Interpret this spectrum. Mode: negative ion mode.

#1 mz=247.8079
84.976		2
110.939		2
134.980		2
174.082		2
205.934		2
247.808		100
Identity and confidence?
Reads as inorganic or metal-containing ion. (p = 0.65). Eluted at 0.7 min. CE 25.

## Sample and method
MS platform: Thermo Q Exactive Plus Orbitrap
Study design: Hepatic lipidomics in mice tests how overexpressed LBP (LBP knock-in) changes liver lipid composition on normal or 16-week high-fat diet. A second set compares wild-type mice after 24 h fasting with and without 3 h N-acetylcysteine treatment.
Method: negative mode, reversed phase C18
Run type: pooled QC
Sample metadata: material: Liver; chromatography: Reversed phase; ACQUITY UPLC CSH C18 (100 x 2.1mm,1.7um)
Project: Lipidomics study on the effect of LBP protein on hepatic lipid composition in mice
